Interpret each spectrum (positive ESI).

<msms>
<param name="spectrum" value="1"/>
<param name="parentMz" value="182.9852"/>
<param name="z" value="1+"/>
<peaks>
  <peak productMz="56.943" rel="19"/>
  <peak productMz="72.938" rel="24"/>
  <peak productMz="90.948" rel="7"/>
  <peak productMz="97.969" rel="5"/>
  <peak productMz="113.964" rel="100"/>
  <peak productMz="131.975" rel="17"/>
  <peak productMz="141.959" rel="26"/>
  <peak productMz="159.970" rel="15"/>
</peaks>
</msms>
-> Likely inorganic or metal-containing ion. Confidence 0.80. Retention 6.6 min.

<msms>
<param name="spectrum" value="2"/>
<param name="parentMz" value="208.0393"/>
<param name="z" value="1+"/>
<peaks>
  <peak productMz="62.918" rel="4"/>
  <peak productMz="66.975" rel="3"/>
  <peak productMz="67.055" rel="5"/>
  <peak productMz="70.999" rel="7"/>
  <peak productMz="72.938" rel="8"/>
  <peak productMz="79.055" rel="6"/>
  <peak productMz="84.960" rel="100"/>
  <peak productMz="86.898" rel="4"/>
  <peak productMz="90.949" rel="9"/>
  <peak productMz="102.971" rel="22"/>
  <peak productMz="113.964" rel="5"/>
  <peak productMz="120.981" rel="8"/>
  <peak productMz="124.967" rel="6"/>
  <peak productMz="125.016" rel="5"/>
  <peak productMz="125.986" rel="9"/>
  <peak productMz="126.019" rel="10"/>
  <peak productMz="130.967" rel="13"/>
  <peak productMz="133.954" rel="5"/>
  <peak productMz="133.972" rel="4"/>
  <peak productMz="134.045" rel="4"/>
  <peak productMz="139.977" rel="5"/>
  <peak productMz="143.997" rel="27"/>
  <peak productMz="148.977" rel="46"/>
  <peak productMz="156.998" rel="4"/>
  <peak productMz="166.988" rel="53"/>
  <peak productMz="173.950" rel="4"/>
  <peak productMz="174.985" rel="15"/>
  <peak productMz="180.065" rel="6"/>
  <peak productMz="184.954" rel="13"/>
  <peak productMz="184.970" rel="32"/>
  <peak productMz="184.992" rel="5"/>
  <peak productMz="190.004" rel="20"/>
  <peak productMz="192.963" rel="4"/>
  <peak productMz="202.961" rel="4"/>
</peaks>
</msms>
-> Likely inorganic or metal-containing ion. Confidence 0.80. Retention 6.6 min.

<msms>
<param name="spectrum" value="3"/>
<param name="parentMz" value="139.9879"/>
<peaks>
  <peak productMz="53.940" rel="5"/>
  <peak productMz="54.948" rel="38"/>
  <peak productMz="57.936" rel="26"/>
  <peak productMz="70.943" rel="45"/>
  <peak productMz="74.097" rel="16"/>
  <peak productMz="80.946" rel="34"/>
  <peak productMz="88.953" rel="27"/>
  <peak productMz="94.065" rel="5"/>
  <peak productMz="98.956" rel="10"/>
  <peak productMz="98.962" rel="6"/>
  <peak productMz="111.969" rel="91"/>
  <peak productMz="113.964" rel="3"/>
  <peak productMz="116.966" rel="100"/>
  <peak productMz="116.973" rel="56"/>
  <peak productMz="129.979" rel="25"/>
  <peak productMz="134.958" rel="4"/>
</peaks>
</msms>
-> Likely inorganic or metal-containing ion. Confidence 0.80. Retention 6.6 min.

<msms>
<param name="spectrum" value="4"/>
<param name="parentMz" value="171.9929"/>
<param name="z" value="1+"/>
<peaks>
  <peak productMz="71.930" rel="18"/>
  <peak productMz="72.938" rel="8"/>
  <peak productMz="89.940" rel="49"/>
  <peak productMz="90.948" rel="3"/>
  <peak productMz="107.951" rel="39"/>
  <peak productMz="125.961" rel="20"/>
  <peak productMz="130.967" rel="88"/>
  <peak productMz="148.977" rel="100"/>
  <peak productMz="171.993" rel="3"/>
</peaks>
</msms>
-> Likely inorganic or metal-containing ion. Confidence 0.80. Retention 6.7 min.

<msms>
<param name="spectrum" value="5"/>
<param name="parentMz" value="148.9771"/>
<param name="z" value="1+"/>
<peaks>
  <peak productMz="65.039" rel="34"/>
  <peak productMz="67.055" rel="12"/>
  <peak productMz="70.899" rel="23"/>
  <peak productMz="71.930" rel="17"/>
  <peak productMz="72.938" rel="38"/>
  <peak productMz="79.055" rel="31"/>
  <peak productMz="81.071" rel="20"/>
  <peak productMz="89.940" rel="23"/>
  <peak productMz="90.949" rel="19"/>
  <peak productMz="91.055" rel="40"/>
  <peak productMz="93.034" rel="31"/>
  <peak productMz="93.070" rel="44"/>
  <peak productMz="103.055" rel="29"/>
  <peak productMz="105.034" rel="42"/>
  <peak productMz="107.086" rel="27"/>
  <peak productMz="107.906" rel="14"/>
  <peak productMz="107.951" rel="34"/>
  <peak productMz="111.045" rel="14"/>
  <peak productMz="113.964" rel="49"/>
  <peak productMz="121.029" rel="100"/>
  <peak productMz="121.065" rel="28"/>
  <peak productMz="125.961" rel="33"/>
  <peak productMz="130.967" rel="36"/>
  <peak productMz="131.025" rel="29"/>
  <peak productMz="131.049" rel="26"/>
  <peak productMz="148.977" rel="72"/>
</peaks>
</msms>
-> Likely inorganic or metal-containing ion. This scan alone may not settle the call. Confidence 0.78. Retention 6.7 min.

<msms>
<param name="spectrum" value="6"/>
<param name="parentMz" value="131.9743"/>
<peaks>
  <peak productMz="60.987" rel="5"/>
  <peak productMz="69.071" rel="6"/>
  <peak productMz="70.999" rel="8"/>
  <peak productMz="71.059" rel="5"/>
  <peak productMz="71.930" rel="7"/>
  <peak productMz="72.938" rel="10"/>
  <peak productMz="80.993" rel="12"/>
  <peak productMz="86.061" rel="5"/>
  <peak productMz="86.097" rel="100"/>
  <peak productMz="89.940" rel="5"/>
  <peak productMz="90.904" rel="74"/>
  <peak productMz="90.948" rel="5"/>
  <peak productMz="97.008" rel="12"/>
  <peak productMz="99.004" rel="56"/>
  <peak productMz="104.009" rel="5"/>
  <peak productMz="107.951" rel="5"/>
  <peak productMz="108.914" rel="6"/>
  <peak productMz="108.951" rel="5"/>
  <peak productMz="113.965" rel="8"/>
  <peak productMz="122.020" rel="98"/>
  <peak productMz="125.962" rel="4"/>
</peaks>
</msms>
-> Unassigned. Retention 6.7 min.

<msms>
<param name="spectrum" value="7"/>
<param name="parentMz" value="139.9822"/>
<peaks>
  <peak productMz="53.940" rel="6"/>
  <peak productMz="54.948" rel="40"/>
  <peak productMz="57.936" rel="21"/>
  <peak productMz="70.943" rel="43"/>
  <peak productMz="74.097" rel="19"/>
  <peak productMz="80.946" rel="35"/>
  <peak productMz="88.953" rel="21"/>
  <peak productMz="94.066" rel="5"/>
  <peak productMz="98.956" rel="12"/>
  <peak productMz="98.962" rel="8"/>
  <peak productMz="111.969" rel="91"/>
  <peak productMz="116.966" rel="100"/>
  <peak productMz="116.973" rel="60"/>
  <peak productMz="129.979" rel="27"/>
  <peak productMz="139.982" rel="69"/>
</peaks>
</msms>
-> Likely inorganic or metal-containing ion. Confidence 0.80. Retention 6.7 min.

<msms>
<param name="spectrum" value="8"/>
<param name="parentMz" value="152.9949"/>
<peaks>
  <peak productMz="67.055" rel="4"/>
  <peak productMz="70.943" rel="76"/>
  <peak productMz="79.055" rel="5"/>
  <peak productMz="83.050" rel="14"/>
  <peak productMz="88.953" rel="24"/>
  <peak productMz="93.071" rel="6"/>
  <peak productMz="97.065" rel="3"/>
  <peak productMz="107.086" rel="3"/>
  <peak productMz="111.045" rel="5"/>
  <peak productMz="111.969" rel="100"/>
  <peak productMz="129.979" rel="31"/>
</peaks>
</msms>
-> Unknown. Retention 6.7 min.

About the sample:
Organism or sample type: Mus musculus
Mass spectrometer: Q Exactive Plus
This injection: extract: methanol-water then dichloromethane-methanol; material: lung tissue; health: healthy; treatment: uninfected control; method: C8 reverse phase, positive polarity, ddMS2, Q Exactive Plus; latitude and longitude as deposited: 35.19 N, 97.44 W
Project: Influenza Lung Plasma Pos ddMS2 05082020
